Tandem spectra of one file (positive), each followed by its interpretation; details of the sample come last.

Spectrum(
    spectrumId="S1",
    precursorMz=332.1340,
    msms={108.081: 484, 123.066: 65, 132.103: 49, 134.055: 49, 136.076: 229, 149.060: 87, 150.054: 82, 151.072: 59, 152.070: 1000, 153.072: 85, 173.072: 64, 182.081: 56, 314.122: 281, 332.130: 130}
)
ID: [M+H]+ of C14H21NO8; a weak lead is Pyridoxine + O-Hex, Cc1ncc(COC2OC(CO)C(O)C(O)C2O)c(CO)c1O or something close to it. Confidence 0.66. tR 21 s.
Peak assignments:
  332.130: C14H22NO8+ (precursor)
  314.122: C14H20NO7+ (loss of H2O)
  182.081: C9H12NO3+ (loss of C5H10O5)
  152.070: C8H10NO2+ (loss of C6H12O6)
  150.054: C8H8NO2+ (loss of C6H14O6)
  149.060: C9H9O2+ (loss of C5H13NO6)
  136.076: C8H10NO+ (loss of C6H12O7)
  108.081: C7H10N+
Chance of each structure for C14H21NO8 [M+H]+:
  Pyridoxine + O-Hex, Cc1ncc(COC2OC(CO)C(O)C(O)C2O)c(CO)c1O 0.23
  Cc1ncc(COCC2OC(O)C(O)C(O)C2O)c(CO)c1O 0.06
  Cc1ncc(COC2(CO)OC(CO)C(O)C2O)c(CO)c1O 0.04
  other 0.67

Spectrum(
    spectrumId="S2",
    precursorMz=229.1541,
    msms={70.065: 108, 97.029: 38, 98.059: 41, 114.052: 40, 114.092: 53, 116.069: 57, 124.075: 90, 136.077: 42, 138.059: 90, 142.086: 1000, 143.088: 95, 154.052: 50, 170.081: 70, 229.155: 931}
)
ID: Ion formula probably C11H21N2O3+. The call may need more than this one scan. Confidence 0.78. tR 24 s.
Peak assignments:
  229.155: C11H21N2O3+ (precursor)
  170.081: C8H12NO3+ (loss of C3H9N)
  142.086: C7H12NO2+ (loss of C4H9NO)
  124.075: C7H10NO+ (loss of C4H11NO2)
  70.065: C4H8N+ (loss of C7H13NO3)
Chance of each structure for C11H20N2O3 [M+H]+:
  Tmap, CC(C(=O)N1CCCC1C(=O)[O-])[N+](C)(C)C 0.50
  other 0.50

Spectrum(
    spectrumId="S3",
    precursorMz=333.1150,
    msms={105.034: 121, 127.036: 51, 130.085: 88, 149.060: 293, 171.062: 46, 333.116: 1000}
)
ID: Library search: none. Formula: undetermined. Losses from the precursor: C6H10O5 to 171.062. tR 36 s.

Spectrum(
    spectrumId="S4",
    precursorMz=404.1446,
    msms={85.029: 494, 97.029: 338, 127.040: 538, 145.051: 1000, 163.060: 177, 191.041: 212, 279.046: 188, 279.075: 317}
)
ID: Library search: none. Formula: undetermined. Small ions: 127.040 C6H7O3+, 97.029 C5H5O2+, 85.029 C4H5O2+. tR 36 s.

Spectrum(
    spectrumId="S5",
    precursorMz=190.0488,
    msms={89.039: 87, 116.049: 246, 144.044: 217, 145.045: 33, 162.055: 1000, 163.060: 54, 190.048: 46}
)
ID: Likely Kynurenic acid, O=C(O)c1cc(=O)c2ccccc2[nH]1 (C10H7NO3, [M+H]+). Confidence 0.80. tR 80 s.
Peak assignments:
  190.048: C10H8NO3+ (precursor)
  162.055: C9H8NO2+ (loss of CO)
  144.044: C9H6NO+ (loss of CH2O2)
  116.049: C8H6N+ (loss of C2H2O3)
  89.039: C7H5+ (loss of C3H3NO3)
Chance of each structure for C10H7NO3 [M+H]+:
  Kynurenic acid, O=C(O)c1cc(=O)c2ccccc2[nH]1 0.80
  8-hydroxy-2-quinolinecarboxylic acid, O=C(O)c1ccc2cccc(O)c2n1 0.05
  other 0.15

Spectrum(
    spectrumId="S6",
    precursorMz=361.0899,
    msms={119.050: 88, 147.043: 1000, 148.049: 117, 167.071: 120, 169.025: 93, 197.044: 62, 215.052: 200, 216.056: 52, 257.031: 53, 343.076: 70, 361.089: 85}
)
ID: Likely O=C(C=Cc1ccc(O)cc1)OC1CC(O)(C(=O)O)CC(O)C1O or a close isomer (C16H18O8, [M+Na]+). Confidence 0.85. tR 90 s.
Peak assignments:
  361.089: C16H18NaO8+ (precursor)
  215.052: C7H12NaO6+ (loss of C9H6O2)
  197.044: C9H9O5+ (loss of C7H9NaO3)
  147.043: C9H7O2+
Chance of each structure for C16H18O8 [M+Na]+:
  O=C(C=Cc1ccc(O)cc1)OC1CC(O)(C(=O)O)CC(O)C1O 0.20
  4-P-Coumaroylquinic acid, O=C(C=Cc1ccc(O)cc1)OC1C(O)CC(O)(C(=O)O)CC1O 0.11
  O=C(C=Cc1ccc(O)cc1)OC(=O)C1(O)CC(O)C(O)C(O)C1 0.04
  other 0.65

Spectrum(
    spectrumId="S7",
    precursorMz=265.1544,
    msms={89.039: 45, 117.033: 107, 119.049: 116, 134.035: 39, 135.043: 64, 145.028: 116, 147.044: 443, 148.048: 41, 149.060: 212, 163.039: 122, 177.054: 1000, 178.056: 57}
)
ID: Tentatively COc1ccc(C=CC(=O)NCCCCN)cc1O (C14H20N2O3, [M+H]+). Confidence 0.65. tR 160 s.
Peak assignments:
  177.054: C10H9O3+ (loss of C4H12N2)
  163.039: C9H7O3+ (loss of C5H14N2)
  149.060: C9H9O2+ (loss of C5H12N2O)
  147.044: C9H7O2+ (loss of C5H14N2O)
  145.028: C9H5O2+ (loss of C5H16N2O)
  119.049: C8H7O+ (loss of C6H14N2O2)
  117.033: C8H5O+ (loss of C6H16N2O2)
  89.039: C7H5+ (loss of C7H16N2O3)
Chance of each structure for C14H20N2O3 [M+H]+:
  COc1ccc(C=CC(=O)NCCCCN)cc1O 0.65
  Feruloylputrescine, COc1cc(C=CC(=O)NCCCCN)ccc1O 0.16
  other 0.19

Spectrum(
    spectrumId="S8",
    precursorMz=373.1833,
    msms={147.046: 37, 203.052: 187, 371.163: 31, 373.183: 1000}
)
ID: Ion formula probably C16H30NaO8+. Confidence 0.87. tR 165 s.
Peak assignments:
  373.183: C16H30NaO8+ (precursor)
  203.052: C6H12NaO6+ (loss of C10H18O2)
Chance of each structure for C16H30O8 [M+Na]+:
  distyloside A, CC(C)(O)C1CCC(C)(OC2OC(CO)C(O)C(O)C2O)C(O)C1 0.12
  p-Menthane-1,7,8-triol 8-glucoside, CC(C)(OC1OC(CO)C(O)C(O)C1O)C1CCC(O)(CO)CC1 0.07
  CC(=CCOC1OC(CO)C(O)C(O)C1O)CCC(O)C(C)(C)O 0.06
  p-Menthane-1,2,8-triol 8-glucoside, CC1(O)CCC(C(C)(C)OC2OC(CO)C(O)C(O)C2O)CC1O 0.05
  other 0.70

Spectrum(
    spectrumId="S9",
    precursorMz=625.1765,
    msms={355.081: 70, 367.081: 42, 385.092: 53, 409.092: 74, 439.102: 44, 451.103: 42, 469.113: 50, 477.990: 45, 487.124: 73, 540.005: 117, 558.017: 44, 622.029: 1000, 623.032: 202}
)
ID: Ion formula C28H33O16+; adduct and structure open. Much of the strong signal is not assigned to this ion. tR 206 s.

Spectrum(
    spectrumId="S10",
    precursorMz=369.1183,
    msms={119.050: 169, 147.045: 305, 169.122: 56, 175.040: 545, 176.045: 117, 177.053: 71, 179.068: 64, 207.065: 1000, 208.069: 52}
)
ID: Ion formula C17H21O9+; adduct and structure open. This scan alone may not settle the call. tR 207 s.

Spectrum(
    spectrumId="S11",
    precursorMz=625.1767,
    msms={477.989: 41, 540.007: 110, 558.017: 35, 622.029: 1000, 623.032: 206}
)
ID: Ion formula C28H33O16+; adduct and structure open. Much of the strong signal is not assigned to this ion. tR 209 s.

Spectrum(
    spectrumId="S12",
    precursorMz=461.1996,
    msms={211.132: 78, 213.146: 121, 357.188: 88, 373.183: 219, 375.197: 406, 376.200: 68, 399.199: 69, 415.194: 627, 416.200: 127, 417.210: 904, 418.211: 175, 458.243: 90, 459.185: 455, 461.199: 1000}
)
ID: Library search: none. Formula: undetermined. Losses from the precursor: CO2 to 417.210, CH2O2 to 415.194, C3H2O3 to 375.197. tR 217 s.

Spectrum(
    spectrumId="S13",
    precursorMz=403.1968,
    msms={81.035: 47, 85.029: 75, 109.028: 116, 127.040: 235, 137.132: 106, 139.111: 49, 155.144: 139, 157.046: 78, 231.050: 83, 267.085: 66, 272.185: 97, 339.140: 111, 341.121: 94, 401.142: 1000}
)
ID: Ion formula C19H31O9+; adduct and structure open. This scan alone may not settle the call. Much of the strong signal is not assigned to this ion. tR 217 s.

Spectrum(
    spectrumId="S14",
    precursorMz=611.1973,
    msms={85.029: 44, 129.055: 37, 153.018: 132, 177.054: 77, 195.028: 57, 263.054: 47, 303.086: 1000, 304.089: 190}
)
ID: [M+H]+ of C28H34O15; a weak lead is Hesperidin, COc1ccc(C2CC(=O)c3c(O)cc(OC4OC(COC5OC(C)C(O)C(O)C5O)C(O)C(O)C4O)cc3O2)cc1O or something close to it. Confidence 0.52. tR 219 s.
Peak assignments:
  303.086: C16H15O6+
  263.054: C13H11O6+
  195.028: C9H7O5+
  177.054: C10H9O3+
  153.018: C7H5O4+
  85.029: C4H5O2+
Chance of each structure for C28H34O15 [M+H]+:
  Hesperidin, COc1ccc(C2CC(=O)c3c(O)cc(OC4OC(COC5OC(C)C(O)C(O)C5O)C(O)C(O)C4O)cc3O2)cc1O 0.52
  Neohesperidin, COc1ccc(C2CC(=O)c3c(O)cc(OC4OC(CO)C(O)C(O)C4OC4OC(C)C(O)C(O)C4O)cc3O2)cc1O 0.15
  other 0.33

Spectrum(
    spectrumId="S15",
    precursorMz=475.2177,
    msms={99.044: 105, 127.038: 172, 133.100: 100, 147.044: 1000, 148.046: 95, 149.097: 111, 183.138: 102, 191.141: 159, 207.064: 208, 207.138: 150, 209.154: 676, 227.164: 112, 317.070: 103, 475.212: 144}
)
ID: Ion formula probably C22H35O11+. Confidence 0.54. tR 234 s.
Peak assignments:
  475.212: C22H35O11+ (precursor)
  227.164: C13H23O3+
  209.154: C13H21O2+
  207.138: C13H19O2+
  207.064: C11H11O4+
  183.138: C11H19O2+
  147.044: C9H7O2+
  127.038: C6H7O3+
  99.044: C5H7O2+

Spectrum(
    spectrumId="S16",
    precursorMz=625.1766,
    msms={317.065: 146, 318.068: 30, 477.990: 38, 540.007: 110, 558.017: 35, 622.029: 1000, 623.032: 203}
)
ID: Ion formula C28H33O16+; adduct and structure open. Much of the strong signal is not assigned to this ion. tR 242 s.

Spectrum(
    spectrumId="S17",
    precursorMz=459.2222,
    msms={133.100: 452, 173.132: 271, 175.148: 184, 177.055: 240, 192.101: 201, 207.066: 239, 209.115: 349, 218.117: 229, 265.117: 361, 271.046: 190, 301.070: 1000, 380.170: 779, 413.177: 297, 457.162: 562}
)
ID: Ion formula probably C22H35O10+. Another ion of the same compound would help confirm this. tR 247 s.

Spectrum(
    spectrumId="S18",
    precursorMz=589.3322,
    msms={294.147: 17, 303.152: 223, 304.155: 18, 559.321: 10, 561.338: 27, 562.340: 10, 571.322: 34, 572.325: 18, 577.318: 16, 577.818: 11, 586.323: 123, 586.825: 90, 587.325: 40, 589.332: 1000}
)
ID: Ion formula probably C27H46N6NaO7+. Confidence 0.57. tR 283 s.
Peak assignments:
  571.322: C27H44N6NaO6+ (loss of H2O)
  561.338: C26H46N6NaO6+ (loss of CO)
  559.321: C26H44N6NaO6+ (loss of CH2O)

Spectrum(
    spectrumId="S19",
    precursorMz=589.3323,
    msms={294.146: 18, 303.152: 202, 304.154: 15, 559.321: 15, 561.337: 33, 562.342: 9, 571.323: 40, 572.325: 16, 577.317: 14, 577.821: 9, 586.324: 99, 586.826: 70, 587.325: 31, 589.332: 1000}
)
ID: Ion formula probably C27H46N6NaO7+. Confidence 0.57. tR 284 s.
Peak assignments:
  571.323: C27H44N6NaO6+ (loss of H2O)
  561.337: C26H46N6NaO6+ (loss of CO)
  559.321: C26H44N6NaO6+ (loss of CH2O)
  294.146: C17H21NNaO2+

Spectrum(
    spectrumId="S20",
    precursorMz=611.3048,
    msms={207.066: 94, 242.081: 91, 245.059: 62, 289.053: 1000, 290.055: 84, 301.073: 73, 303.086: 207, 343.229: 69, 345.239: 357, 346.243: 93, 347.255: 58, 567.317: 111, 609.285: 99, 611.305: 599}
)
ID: Ion formula probably C29H48NaO12+. Confidence 0.54. tR 297 s.
Peak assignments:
  611.305: C29H48NaO12+ (precursor)
  347.255: C20H36NaO3+
  345.239: C20H34NaO3+
  303.086: C16H15O6+
  289.053: C9H14NaO9+
  245.059: C17H9O2+
  207.066: C11H11O4+

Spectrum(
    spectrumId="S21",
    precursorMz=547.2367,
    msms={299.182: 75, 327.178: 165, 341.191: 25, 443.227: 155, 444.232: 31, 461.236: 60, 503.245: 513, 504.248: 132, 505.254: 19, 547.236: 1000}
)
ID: Ion formula probably C23H40NaO13+. Confidence 0.59. tR 313 s.
Peak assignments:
  547.236: C23H40NaO13+ (precursor)
  503.245: C22H40NaO11+ (loss of CO2)
  443.227: C22H35O9+ (loss of CH5NaO4)
  341.191: C16H30NaO6+
  299.182: C14H28NaO5+

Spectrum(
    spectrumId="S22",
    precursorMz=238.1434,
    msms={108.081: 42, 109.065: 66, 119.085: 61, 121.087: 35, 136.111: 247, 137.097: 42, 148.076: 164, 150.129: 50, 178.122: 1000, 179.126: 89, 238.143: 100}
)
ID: Likely formula C13H19NO3 ([M+H]+, ion C13H20NO3+). Confidence 0.89. tR 325 s.
Peak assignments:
  238.143: C13H20NO3+ (precursor)
  178.122: C11H16NO+ (loss of C2H4O2)
  148.076: C9H10NO+ (loss of C4H10O2)
  137.097: C9H13O+ (loss of C4H7NO2)
  136.111: C9H14N+ (loss of C4H6O3)
  119.085: C9H11+ (loss of C4H9NO3)
  109.065: C7H9O+ (loss of C6H11NO2)
  108.081: C7H10N+ (loss of C6H10O3)

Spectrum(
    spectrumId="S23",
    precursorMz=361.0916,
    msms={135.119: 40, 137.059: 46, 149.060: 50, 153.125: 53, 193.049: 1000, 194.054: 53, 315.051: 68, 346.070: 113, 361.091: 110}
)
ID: Ion formula probably C18H17O8+. Confidence 0.75. tR 332 s.
Peak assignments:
  361.091: C18H17O8+ (precursor)
  346.070: C17H14O8+•
  315.051: C16H11O7+ (loss of C2H6O)
  193.049: C10H9O4+ (loss of C8H8O4)
  149.060: C9H9O2+
  137.059: C8H9O2+

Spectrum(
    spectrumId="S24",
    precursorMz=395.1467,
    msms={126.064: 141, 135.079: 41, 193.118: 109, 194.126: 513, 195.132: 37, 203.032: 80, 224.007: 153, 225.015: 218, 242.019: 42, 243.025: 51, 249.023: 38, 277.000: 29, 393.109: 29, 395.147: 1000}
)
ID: Ion formula C21H24NaO6+; adduct and structure open. tR 333 s.

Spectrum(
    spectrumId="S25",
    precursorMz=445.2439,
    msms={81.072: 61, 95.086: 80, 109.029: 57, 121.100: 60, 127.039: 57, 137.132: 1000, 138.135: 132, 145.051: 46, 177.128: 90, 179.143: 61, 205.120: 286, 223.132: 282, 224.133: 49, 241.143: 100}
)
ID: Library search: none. Tentative formulas, best first: C23H33N4O5+ (score 0.12, explains 84%). Small ions: 137.132 C10H17+, 127.039 C6H7O3+, 121.100 C9H13+, 109.029 C6H5O2+, 95.086 C7H11+. tR 346 s.

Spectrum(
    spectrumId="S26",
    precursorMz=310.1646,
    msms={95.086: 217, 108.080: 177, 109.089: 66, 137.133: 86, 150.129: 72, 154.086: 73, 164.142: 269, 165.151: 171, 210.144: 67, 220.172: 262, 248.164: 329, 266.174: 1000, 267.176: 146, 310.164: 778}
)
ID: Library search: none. Tentative formulas, best first: C16H24NO5+ (score 0.51, explains 57%). Assuming C16H24NO5+: peaks explained: 266.174 C15H24NO3+, 248.164 C15H22NO2+, 154.086 C8H12NO2+, 137.133 C10H17+, 108.080 C7H10N+, 95.086 C7H11+. Losses from the precursor: CO2 to 266.174. tR 363 s.

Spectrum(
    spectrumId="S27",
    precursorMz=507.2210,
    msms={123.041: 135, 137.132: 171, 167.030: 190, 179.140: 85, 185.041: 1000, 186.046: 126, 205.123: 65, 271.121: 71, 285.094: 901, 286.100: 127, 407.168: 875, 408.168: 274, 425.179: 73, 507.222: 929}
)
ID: Ion formula probably C24H36NaO10+. Confidence 0.66. tR 368 s.
Peak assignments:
  507.222: C24H36NaO10+ (precursor)
  285.094: C11H18NaO7+
  205.123: C13H17O2+
  185.041: C6H10NaO5+
  179.140: C10H20NaO+
  137.132: C10H17+
  123.041: C5H8NaO2+

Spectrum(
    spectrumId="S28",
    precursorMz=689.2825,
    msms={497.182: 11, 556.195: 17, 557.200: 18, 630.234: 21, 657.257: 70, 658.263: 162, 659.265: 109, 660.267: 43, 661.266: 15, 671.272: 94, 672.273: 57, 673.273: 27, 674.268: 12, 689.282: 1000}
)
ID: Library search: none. Formula: undetermined. Losses from the precursor: H2O to 671.272, CH4O to 657.257. tR 372 s.

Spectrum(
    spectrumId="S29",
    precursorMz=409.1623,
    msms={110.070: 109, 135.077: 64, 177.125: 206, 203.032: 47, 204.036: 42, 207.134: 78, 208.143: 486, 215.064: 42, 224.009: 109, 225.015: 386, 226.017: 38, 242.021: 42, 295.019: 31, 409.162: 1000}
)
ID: Ion formula C22H26NaO6+; adduct and structure open. Confidence 1.00. tR 378 s.
Peak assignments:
  409.162: C22H26NaO6+ (precursor)
  295.019: C14H8NaO6+ (loss of C8H18)
  225.015: C11H6NaO4+ (loss of C11H20O2)
  207.134: C11H20NaO2+
  203.032: C9H8NaO4+
  177.125: C10H18NaO+

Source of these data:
Source given for the study: food metagenome
MS platform: maXis
Preparation in this study: Standard ethanol extraction; C18 reversed-phase UHPLC; Bruker maXis Impact QTOF, positive polarity data-dependent LC-MS/MS.
Material: lime leaf
Method: dilution 1x
Extract: ethanol
Dataset: GFOP - Food - Plate16 fruit/veg
